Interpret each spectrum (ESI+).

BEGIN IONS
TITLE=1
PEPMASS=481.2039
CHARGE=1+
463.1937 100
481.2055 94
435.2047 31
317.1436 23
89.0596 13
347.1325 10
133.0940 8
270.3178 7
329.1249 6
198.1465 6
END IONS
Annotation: Losses from the precursor: H2O to 463.1937. Retention 14.5 min.

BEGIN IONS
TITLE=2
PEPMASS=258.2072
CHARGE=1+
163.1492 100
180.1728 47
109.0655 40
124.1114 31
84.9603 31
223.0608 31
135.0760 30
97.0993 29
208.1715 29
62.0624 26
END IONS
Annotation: The ion is C14H28NO3+. Retention 14.5 min.

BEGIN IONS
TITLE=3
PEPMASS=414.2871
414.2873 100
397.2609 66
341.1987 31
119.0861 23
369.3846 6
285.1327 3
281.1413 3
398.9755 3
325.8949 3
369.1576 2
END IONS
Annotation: Losses from the precursor: NH3 to 397.2609. Retention 14.5 min.

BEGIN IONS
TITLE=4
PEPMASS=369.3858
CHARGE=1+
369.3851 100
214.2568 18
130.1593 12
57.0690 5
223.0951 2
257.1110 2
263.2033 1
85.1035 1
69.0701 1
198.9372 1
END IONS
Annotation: Best ion formula, uncertain: C23H49N2O+. This scan alone may not settle the call. Retention 14.5 min.

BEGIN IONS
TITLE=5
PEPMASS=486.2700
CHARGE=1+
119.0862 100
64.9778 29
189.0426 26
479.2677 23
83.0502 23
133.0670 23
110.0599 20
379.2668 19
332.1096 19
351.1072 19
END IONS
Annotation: Not annotated. Retention 14.5 min.

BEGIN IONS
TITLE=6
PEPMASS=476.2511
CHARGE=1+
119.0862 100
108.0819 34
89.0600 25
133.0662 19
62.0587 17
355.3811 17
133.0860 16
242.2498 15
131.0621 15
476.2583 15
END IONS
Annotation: Not annotated. Retention 14.5 min.

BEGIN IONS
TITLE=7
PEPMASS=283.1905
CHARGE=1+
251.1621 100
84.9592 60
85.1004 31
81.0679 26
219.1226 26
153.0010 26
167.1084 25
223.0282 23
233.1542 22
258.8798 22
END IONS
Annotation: No annotation. Retention 14.5 min.

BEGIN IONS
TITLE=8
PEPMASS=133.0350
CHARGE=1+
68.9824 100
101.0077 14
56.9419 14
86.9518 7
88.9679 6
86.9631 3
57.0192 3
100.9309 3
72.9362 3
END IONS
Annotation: Probably not a sample metabolite as such: magnesium adduct ion, MgC3H9O4+. Estimated probability 0.74. Retention 14.5 min.

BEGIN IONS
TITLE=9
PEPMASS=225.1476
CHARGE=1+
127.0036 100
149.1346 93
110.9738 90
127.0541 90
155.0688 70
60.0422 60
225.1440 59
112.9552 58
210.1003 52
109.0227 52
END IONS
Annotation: Not annotated. Retention 14.6 min.

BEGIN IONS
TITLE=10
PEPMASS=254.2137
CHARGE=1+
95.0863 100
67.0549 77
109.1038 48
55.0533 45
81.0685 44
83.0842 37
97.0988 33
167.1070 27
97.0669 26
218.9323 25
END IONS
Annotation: Best ion formula, uncertain: C15H28NO2+. This scan alone may not settle the call. Retention 14.6 min.

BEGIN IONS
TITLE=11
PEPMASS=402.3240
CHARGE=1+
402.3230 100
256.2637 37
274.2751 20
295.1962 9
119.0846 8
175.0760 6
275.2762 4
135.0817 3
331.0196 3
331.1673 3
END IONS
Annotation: Formula candidates: C22H44NO5+, score 0.70. The first would be C22H43NO5 as [M+H]+. Under C22H44NO5+: peaks explained: 274.2751 C16H36NO2+, 256.2637 C16H34NO+, 175.0760 C11H11O2+, 135.0817 C9H11O+. Retention 14.6 min.

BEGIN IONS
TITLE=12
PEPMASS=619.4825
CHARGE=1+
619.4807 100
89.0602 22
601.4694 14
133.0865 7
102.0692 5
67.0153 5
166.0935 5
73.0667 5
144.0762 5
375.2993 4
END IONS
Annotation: Best ion formula, uncertain: C34H67O9+. This scan alone may not settle the call. Retention 14.6 min.

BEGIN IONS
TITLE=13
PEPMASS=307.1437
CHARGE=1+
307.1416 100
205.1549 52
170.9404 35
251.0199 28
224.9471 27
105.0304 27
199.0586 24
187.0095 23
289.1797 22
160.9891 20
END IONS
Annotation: The ion is C17H20N2NaO2+. This ion alone may not settle the call. Retention 14.6 min.

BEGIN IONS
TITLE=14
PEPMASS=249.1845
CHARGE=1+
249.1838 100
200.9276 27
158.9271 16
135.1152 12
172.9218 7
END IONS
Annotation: Best ion formula, uncertain: C14H26NaO2+. This ion alone may not settle the call. Retention 14.7 min.

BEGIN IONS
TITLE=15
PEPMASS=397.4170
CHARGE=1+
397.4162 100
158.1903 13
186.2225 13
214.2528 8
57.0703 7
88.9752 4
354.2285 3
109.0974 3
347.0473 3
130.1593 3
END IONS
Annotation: Best ion formula, uncertain: C25H53N2O+. Estimated probability 0.88. Retention 14.7 min.
Ranked candidates for C25H52N2O [M+H]+: 1,3-didodecylurea, CCCCCCCCCCCCNC(=O)NCCCCCCCCCCCC 0.21; 1-decyl-3-tetradecylurea, CCCCCCCCCCCCCCNC(=O)NCCCCCCCCCC 0.12; other 0.67
Fragment ions: 397.4162 C25H53N2O+ precursor; 214.2528 C14H32N+; 186.2225 C12H28N+; 158.1903 C10H24N+; 130.1593 C8H20N+; 57.0703 C4H9+

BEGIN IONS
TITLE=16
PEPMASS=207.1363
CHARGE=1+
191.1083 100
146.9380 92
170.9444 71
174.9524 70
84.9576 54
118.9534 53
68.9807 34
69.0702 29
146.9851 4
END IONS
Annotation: Best ion formula, uncertain: C11H20NaO2+. This ion alone may not settle the call. Much of the strong signal is not assigned to this ion. Retention 14.7 min.

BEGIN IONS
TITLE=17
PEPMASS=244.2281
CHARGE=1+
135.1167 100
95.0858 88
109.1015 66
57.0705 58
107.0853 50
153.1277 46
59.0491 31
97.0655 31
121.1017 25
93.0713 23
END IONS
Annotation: Likely formula C14H26O2 ([M+NH4]+, ion C14H30NO2+). Estimated probability 0.80. Retention 14.7 min.
Fragment ions: 121.1017 C9H13+; 109.1015 C8H13+; 107.0853 C8H11+; 97.0655 C6H9O+; 95.0858 C7H11+; 59.0491 C3H7O+; 57.0705 C4H9+

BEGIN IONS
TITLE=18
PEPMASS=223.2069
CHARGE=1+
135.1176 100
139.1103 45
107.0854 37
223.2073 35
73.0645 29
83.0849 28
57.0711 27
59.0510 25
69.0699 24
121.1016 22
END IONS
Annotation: The ion is C15H27O+. This scan alone may not settle the call. Estimated probability 0.97. Retention 14.7 min.
Fragment ions: 223.2073 C15H27O+ precursor; 135.1176 C10H15+ (C5H12O lost); 121.1016 C9H13+; 107.0854 C8H11+; 83.0849 C6H11+; 73.0645 C4H9O+; 69.0699 C5H9+

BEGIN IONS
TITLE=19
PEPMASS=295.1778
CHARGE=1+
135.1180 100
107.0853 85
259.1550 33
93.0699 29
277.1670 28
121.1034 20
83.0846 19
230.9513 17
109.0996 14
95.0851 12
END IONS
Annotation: Losses from the precursor: H2O to 277.1670. Retention 14.7 min.

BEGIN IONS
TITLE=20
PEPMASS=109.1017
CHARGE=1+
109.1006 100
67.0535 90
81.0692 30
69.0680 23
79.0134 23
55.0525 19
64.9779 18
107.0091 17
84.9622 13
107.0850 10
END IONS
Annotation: The ion is C8H13+. This scan alone may not settle the call. Retention 14.7 min.

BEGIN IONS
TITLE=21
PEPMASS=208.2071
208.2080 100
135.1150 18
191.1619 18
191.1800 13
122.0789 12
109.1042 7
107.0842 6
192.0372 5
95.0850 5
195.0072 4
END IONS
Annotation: The ion is C14H26N+. Retention 14.8 min.

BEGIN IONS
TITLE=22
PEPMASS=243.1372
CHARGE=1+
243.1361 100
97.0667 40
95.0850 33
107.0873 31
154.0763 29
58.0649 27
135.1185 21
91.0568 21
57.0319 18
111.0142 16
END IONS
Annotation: Best ion formula, uncertain: C14H20NaO2+. This ion alone may not settle the call. Retention 14.8 min.

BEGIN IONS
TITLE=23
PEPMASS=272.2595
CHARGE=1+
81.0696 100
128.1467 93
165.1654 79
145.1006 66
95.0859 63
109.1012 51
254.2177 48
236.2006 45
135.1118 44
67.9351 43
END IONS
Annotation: Unknown. Retention 14.8 min.

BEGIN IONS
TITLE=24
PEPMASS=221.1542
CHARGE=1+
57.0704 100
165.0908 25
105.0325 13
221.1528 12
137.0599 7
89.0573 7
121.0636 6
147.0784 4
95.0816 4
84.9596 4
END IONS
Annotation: [M+H]+ of C14H20O2, probably 2,6-Di-tert-butyl-1,4-benzoquinone, CC(C)(C)C1=CC(=O)C=C(C(C)(C)C)C1=O. Class: Prenol lipids. This scan alone may not settle the call. Estimated probability 0.75. Retention 14.8 min.
Ranked candidates for C14H20O2 [M+H]+: 2,6-Di-tert-butyl-1,4-benzoquinone, CC(C)(C)C1=CC(=O)C=C(C(C)(C)C)C1=O 0.75; CC(C)(C)C1=CC(=O)C(C(C)(C)C)=CC1=O 0.08; other 0.17
Fragment ions: 221.1528 C14H21O2+ precursor; 165.0908 C10H13O2+ from *C1=CC(=O)C=C(C(C)(C)C)C1=O; 137.0599 C8H9O2+ (C6H12 lost); 57.0704 C4H9+ from *C(C)(C)C

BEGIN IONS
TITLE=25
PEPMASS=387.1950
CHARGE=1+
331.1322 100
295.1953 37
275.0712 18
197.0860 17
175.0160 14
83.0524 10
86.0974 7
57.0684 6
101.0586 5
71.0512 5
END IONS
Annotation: Losses from the precursor: C4H8 to 331.1322. Retention 14.8 min.

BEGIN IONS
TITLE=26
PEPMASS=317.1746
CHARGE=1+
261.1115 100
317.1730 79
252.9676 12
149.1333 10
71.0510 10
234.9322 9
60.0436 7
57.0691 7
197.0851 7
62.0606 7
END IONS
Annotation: Losses from the precursor: C4H8 to 261.1115. Retention 14.8 min.

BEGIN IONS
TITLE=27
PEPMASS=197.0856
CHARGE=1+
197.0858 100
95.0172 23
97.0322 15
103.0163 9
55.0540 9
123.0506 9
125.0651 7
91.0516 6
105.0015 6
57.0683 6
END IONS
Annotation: No confident match or formula. Retention 14.8 min.

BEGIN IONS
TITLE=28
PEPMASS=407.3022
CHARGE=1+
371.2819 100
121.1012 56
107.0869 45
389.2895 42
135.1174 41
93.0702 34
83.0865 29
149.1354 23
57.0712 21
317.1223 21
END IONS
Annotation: Best ion formula, uncertain: C21H43O7+. Estimated probability 0.62. Retention 14.9 min.
Fragment ions: 389.2895 C21H41O6+ (H2O lost); 371.2819 C21H39O5+ (2 H2O lost); 135.1174 C10H15+; 121.1012 C9H13+; 93.0702 C7H9+; 83.0865 C6H11+

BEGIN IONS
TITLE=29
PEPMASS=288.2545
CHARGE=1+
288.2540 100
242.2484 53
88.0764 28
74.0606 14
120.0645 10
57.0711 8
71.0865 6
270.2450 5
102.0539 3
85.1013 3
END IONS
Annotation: Likely formula C16H33NO3 ([M+H]+, ion C16H34NO3+). Class: Carboxylic acids and derivatives. Estimated probability 0.96. Retention 14.9 min.
Ranked candidates for C16H33NO3 [M+H]+: 2-[dodecyl(2-hydroxyethyl)amino]acetic acid, CCCCCCCCCCCCN(CCO)CC(=O)O 0.25; other 0.75
Fragment ions: 288.2540 C16H34NO3+ precursor; 242.2484 C15H32NO+ (CH2O2 lost); 88.0764 C4H10NO+; 85.1013 C6H13+; 74.0606 C3H8NO+; 71.0865 C5H11+

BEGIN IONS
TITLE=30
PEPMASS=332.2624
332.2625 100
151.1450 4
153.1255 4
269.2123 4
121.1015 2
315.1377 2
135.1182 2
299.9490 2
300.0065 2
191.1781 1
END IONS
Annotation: The ion is C18H38NO2S+. This scan alone may not settle the call. Retention 15.0 min.

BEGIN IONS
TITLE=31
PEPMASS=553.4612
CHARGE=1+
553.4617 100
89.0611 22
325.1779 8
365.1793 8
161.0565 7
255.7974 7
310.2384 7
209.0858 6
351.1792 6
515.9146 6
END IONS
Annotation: The ion is C35H62NaO3+. This ion alone may not settle the call. Retention 15.0 min.

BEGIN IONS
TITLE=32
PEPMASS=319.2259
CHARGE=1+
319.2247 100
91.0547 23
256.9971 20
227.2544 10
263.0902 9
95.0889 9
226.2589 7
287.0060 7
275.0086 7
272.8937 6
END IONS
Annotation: The ion is C18H32NaO3+. This ion alone may not settle the call. Retention 15.0 min.

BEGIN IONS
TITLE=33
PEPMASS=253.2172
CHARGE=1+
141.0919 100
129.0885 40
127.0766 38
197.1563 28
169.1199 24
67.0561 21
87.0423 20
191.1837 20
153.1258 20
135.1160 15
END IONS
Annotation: Best ion formula, uncertain: C16H29O2+. This scan alone may not settle the call. Retention 15.0 min.

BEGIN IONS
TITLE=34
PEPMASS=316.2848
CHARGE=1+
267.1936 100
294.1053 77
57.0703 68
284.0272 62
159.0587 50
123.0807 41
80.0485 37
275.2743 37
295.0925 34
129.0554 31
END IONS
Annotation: No annotation. Retention 15.0 min.

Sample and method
Sample origin: Mus musculus
Acquired on: 6545 Q-TOF LC/MS
Study design: Bronchoalveolar lavage fluid from mice with or without induced acute respiratory distress syndrome (ARDS) was profiled by untargeted metabolomics. ARDS mice were treated with engineered extracellular vesicles carrying IL10 or IL4, compared with LPS-only and sham groups and healthy controls.
Sample metadata: latitude and longitude as deposited: 40.00 N, 83.02 W; treatment: sham (no EV treatment); health: ARDS model; extract: chloroform-methanol-water (1:3:1); material: bronchoalveolar lavage fluid
Dataset: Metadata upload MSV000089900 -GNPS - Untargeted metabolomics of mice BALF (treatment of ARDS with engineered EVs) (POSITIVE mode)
